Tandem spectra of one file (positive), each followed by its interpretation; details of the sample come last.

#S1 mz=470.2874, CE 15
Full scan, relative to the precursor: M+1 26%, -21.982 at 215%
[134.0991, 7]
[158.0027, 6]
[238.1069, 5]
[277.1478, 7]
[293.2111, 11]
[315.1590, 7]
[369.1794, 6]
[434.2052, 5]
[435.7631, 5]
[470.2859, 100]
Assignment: Composition C26H41NNaO5+; not identified further. This scan alone may not settle the call. Eluted at 439 s.

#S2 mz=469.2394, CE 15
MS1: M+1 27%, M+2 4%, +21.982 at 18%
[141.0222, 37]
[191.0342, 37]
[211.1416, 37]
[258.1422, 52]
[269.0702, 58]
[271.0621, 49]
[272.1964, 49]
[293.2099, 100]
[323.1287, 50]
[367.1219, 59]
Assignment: Neutral losses: C6H8O6 to 293.2099. Eluted at 449 s.

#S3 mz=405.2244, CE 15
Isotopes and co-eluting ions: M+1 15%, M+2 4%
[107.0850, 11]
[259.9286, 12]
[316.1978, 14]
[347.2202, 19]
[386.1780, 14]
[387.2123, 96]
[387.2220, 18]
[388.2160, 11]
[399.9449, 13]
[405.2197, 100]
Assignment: Neutral losses: H2O to 387.2123. Tentative formulas, best first: C18H33N2O8+ (49% of fragment height). Eluted at 454 s.

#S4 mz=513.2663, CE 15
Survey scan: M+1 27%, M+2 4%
[145.1004, 11] "C11H13+"
[161.1326, 12] "C12H17+"
[187.1477, 19] "C14H19+"
[211.1458, 13]
[321.2628, 33] "C17H37O5+"
[337.1794, 21]
[337.2358, 100] "C18H34NaO4+"
[337.2696, 25] "C19H38NaO3+"
[338.2430, 28]
[339.2832, 26]
Assignment: C24H42NaO10+; most likely C24H42O10 as [M+Na]+. No structure assigned. This scan alone may not settle the call. Eluted at 440 s.
Structure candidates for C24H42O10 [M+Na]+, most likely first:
  10-Hydroxy-octadec-12Z-enoate-9-glucuronide, CCCCCC=CCC(O)C(CCCCCCCC(=O)O)OC1OC(C(=O)O)C(O)C(O)C1O (0.06)
  9-Hydroxy-10-O-glucuronoside-12Z-octadecenoate, CCCCCC=CCC(OC1OC(C(=O)O)C(O)C(O)C1O)C(O)CCCCCCCC(=O)O (0.05)
  12-Hydroxy-13-O-glucuronoside-octadec-9Z-enoate, CCCCCC(O)C(CC=CCCCCCCCC(=O)O)OC1OC(C(=O)O)C(O)C(O)C1O (0.04)
  12-O-Glucuronoside-13-hydroxyoctadec-9Z-enoate, CCCCCC(OC1OC(C(=O)O)C(O)C(O)C1O)C(O)CC=CCCCCCCCC(=O)O (0.04)
  something else (0.81)

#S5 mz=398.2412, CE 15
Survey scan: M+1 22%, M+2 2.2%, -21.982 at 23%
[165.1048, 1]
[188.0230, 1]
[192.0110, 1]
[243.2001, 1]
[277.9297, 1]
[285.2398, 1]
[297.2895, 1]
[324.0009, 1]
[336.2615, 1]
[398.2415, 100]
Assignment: Composition C21H33N3NaO3+; not identified further. This ion alone may not settle the call. Eluted at 465 s.

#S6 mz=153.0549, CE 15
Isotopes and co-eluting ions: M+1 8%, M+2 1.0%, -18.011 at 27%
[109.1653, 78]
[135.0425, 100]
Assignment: Composition C8H9O3+; not identified further. Possibly formed in the source. Eluted at 463 s.

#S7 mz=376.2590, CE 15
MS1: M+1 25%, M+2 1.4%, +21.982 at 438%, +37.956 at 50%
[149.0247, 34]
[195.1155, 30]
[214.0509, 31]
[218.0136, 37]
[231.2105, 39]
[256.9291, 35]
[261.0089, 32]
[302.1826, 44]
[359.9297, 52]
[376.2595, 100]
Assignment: Composition C21H34N3O3+; not identified further. This scan alone may not settle the call. Much of the strong signal is not assigned to this ion. Eluted at 467 s.

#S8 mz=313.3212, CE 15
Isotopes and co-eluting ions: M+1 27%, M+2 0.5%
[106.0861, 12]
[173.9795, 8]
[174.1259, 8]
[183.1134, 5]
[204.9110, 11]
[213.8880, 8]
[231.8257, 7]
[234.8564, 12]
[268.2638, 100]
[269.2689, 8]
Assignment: Neutral losses: C2H7N to 268.2638. Small ions: 106.0861 C4H12NO2+. Tentative formulas, best first: C19H41N2O+ (29% of fragment height). Eluted at 470 s.

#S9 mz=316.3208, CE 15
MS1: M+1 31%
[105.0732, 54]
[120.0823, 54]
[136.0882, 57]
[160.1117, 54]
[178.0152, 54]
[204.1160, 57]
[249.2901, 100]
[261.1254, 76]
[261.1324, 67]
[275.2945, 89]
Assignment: Best ion formula, uncertain: C19H42NO2+. This scan alone may not settle the call. Much of the strong signal is not assigned to this ion. Eluted at 471 s.

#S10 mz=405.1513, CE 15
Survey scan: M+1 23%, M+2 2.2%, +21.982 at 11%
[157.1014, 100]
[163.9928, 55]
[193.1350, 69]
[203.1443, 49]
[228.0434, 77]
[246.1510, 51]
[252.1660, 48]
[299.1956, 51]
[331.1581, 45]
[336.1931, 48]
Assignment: Composition C19H26NaO8+; not identified further. This scan alone may not settle the call. Much of the strong signal is not assigned to this ion. Eluted at 435 s.

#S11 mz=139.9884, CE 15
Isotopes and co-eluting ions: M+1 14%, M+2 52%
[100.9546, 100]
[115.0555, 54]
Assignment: Reads as inorganic or metal-containing ion. This scan alone may not settle the call. Eluted at 468 s.

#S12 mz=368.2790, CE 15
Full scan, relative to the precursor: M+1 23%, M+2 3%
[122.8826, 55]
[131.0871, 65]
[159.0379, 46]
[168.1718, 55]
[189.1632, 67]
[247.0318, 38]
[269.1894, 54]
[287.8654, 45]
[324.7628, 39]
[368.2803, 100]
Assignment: Best ion formula, uncertain: C21H38NO4+. Much of the strong signal is not assigned to this ion. Eluted at 453 s.

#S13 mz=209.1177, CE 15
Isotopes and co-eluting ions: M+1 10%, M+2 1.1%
[106.0087, 5]
[121.0295, 26] "C7H5O2+ (loss of C5H12O)"
[135.0399, 13]
[135.0454, 100] "C8H7O2+ (loss of C4H10O)"
[136.0509, 5]
[139.0394, 35] "C7H7O3+ (loss of C5H10)"
[140.0439, 18]
[153.0546, 90] "C8H9O3+ (loss of C4H8)"
[154.0616, 8]
[209.1186, 23] "precursor"
Assignment: Best ion formula, uncertain: C12H17O3+. Eluted at 461 s.

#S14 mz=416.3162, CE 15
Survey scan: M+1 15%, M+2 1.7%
[105.0703, 57] "C8H9+"
[107.0864, 53] "C8H11+"
[121.1008, 46] "C9H13+"
[145.1032, 63]
[149.1311, 55]
[159.1163, 61] "C12H15+"
[213.1642, 68] "C16H21+"
[323.2738, 100] "C24H35+ (loss of C2H7NO3)"
[341.2832, 98] "C24H37O+ (loss of C2H5NO2)"
[416.3135, 55] "precursor"
Assignment: Tentatively Glycolithocholic acid, CC(CCC(=O)NCC(=O)O)C1CCC2C3CCC4CC(O)CCC4(C)C3CCC12C or a related isomer (C26H43NO4, [M+H-H2O]+). Eluted at 448 s.

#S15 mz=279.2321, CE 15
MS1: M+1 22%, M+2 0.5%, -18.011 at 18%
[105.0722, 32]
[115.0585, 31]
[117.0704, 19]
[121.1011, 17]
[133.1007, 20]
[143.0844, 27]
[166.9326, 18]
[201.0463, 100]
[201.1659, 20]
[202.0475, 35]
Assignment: Best ion formula, uncertain: C18H31O2+. This scan alone may not settle the call. Much of the strong signal is not assigned to this ion. Eluted at 443 s.

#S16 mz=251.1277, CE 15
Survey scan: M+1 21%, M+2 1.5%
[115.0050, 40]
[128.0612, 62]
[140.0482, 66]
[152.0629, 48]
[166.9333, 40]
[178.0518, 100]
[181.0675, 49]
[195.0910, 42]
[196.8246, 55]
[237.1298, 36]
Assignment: Best ion formula, uncertain: C14H19O4+. This scan alone may not settle the call. Much of the strong signal is not assigned to this ion. Eluted at 463 s.

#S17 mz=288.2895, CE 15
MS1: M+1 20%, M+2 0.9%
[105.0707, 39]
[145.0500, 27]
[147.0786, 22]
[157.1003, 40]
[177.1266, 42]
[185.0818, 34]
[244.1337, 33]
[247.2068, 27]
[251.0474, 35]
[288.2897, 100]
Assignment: Best ion formula, uncertain: C17H38NO2+. This scan alone may not settle the call. Much of the strong signal is not assigned to this ion. Eluted at 444 s.

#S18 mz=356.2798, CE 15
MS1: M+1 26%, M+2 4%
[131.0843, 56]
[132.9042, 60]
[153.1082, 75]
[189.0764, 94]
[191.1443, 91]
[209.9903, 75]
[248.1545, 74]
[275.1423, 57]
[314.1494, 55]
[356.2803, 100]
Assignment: Best ion formula, uncertain: C20H38NO4+. This scan alone may not settle the call. Much of the strong signal is not assigned to this ion. Eluted at 454 s.

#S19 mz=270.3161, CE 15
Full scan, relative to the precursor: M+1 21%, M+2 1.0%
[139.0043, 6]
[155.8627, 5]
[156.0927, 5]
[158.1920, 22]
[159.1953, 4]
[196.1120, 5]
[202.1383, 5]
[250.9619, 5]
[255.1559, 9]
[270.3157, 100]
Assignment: Best ion formula, uncertain: C18H40N+. Eluted at 473 s.

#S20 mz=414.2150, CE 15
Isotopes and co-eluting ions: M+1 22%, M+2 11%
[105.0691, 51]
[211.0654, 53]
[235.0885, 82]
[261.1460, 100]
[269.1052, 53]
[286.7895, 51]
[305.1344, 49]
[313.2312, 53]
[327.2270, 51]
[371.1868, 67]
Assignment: Composition C21H33KN3O3+; not identified further. This ion alone may not settle the call. Much of the strong signal is not assigned to this ion. Eluted at 467 s.

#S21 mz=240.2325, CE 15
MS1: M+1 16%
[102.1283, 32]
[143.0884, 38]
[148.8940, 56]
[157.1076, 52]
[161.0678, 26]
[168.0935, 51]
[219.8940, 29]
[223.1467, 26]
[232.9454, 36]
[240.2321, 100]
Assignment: Composition C15H30NO+; not identified further. This scan alone may not settle the call. Much of the strong signal is not assigned to this ion. Eluted at 445 s.

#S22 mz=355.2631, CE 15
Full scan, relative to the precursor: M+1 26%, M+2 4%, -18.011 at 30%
[107.0868, 39] "C8H11+"
[109.1013, 40] "C8H13+"
[117.0702, 31] "C9H9+"
[119.0866, 100] "C9H11+"
[147.1180, 30] "C11H15+"
[159.1171, 67] "C12H15+"
[161.1330, 34] "C12H17+"
[167.1073, 34] "C10H15O2+"
[187.1490, 30] "C14H19+"
[215.1788, 36] "C16H23+"
Assignment: Best ion formula, uncertain: C24H35O2+. Eluted at 439 s.

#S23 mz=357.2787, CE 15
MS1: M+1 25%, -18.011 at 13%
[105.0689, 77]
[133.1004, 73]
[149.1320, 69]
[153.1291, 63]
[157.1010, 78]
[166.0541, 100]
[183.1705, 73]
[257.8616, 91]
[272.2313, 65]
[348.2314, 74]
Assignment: Best ion formula, uncertain: C24H37O2+. This scan alone may not settle the call. Much of the strong signal is not assigned to this ion. Eluted at 489 s.

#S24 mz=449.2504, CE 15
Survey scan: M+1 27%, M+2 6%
[145.1000, 11]
[159.1182, 7] "C12H15+"
[217.1317, 7]
[225.1667, 8]
[243.1767, 13] "C17H23O+"
[306.2085, 8]
[431.2402, 92] "C23H36NaO6+ (loss of H2O)"
[432.2412, 42]
[433.2405, 9]
[449.2498, 100] "precursor"
Assignment: Best ion formula, uncertain: C23H38NaO7+. Eluted at 455 s.

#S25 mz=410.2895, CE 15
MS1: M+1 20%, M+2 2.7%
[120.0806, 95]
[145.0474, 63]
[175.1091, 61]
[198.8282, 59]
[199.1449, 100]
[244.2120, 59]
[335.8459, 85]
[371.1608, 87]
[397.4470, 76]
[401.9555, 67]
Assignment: Best ion formula, uncertain: C23H40NO5+. This scan alone may not settle the call. Much of the strong signal is not assigned to this ion. Eluted at 451 s.

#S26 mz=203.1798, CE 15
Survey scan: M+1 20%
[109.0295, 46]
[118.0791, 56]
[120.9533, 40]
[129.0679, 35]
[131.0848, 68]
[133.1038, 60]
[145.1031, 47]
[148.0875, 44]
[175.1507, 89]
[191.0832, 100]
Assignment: Composition C15H23+; not identified further. This scan alone may not settle the call. Much of the strong signal is not assigned to this ion. Eluted at 451 s.

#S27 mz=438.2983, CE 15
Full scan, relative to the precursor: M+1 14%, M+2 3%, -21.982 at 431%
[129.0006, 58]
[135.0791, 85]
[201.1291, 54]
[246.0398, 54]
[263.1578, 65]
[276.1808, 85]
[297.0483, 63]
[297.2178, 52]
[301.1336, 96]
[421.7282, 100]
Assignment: Best ion formula, uncertain: C26H41NNaO3+. This ion alone may not settle the call. Much of the strong signal is not assigned to this ion. Eluted at 452 s.

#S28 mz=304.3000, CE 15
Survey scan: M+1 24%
[182.2308, 3]
[184.0132, 4]
[212.2380, 79] "C14H30N+ (loss of C7H8)"
[213.2392, 7]
[226.9963, 4]
[241.0003, 4]
[249.7227, 3]
[269.9342, 4]
[299.7613, 4]
[304.3004, 100] "precursor"
Assignment: Tentatively Benzododecinium, CCCCCCCCCCCC[N+](C)(C)Cc1ccccc1 or a related isomer (C21H38N, [M]+). Likely class: Benzene and substituted derivatives. Eluted at 481 s.
Structure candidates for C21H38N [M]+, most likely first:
  Benzododecinium, CCCCCCCCCCCC[N+](C)(C)Cc1ccccc1 (0.57)
  something else (0.43)

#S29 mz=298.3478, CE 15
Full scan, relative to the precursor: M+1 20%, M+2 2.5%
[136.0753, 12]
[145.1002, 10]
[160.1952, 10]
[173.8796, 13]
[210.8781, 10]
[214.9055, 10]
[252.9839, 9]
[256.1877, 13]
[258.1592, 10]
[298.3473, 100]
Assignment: Best ion formula, uncertain: C20H44N+. This scan alone may not settle the call. Eluted at 495 s.

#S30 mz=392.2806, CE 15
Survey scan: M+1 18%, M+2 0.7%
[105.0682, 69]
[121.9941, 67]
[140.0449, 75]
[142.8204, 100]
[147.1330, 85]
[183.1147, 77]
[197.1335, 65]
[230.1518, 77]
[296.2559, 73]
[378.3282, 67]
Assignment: Best ion formula, uncertain: C23H38NO4+. This scan alone may not settle the call. Much of the strong signal is not assigned to this ion. Eluted at 459 s.

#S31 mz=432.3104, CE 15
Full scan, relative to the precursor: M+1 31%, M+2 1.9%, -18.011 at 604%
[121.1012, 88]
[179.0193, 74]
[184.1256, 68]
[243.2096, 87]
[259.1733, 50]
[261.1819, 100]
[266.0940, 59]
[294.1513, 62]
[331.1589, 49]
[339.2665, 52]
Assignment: Best ion formula, uncertain: C26H42NO4+. Much of the strong signal is not assigned to this ion. Eluted at 435 s.

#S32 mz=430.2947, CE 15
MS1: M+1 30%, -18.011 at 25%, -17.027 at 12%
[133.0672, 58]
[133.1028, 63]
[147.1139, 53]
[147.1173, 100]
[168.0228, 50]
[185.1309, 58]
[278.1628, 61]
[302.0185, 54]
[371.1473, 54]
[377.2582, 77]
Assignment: Best ion formula, uncertain: C26H40NO4+. Much of the strong signal is not assigned to this ion. Eluted at 440 s.

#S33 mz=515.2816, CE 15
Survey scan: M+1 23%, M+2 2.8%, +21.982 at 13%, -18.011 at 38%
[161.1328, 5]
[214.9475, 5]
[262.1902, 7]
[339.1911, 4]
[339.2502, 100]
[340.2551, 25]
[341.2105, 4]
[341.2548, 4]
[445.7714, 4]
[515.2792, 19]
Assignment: Neutral losses: C6H8O6 to 339.2502. Small ions: 161.1328 C12H17+. Eluted at 458 s.

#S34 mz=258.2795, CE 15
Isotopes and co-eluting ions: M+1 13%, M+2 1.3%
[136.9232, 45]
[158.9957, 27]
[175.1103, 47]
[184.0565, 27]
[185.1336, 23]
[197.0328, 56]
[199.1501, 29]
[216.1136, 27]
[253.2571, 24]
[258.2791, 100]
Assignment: Best ion formula, uncertain: C16H36NO+. This scan alone may not settle the call. Much of the strong signal is not assigned to this ion. Eluted at 483 s.

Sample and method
MS platform: Waters SYNAPT G2-S
